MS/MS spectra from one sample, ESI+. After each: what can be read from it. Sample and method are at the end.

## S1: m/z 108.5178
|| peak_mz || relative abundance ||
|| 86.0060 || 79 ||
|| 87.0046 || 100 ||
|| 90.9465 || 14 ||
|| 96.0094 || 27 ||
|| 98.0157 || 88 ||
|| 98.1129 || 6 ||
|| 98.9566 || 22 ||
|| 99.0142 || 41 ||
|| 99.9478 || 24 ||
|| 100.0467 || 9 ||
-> Reads as inorganic or metal-containing ion. A better scan would help confirm this. tR 599 s.

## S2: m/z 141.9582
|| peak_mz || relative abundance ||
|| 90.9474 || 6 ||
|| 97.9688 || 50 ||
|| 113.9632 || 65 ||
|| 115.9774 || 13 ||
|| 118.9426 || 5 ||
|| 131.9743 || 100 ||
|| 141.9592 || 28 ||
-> Reads as inorganic or metal-containing ion. tR 601 s.

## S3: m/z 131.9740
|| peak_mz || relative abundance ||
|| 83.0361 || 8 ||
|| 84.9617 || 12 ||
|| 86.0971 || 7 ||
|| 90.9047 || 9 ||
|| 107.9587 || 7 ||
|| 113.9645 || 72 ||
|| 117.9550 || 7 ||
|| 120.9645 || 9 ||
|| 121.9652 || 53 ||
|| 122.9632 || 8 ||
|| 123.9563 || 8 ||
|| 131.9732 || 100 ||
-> Reads as inorganic or metal-containing ion. tR 600 s.

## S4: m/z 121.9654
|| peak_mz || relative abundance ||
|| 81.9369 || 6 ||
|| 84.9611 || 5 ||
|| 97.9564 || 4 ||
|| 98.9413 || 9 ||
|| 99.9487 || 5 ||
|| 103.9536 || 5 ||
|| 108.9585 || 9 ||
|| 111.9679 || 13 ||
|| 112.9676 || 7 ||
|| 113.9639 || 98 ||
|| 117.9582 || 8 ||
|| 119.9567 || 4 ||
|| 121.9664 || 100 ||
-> Reads as inorganic or metal-containing ion. tR 598 s.

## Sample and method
Species: Homo sapiens
Mass spectrometer: maXis
Preparation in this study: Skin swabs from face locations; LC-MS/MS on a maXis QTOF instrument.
Treatment: Colgate facial cleanser
Time: day 14, 88 hours after use
Material: facial skin swab
Title: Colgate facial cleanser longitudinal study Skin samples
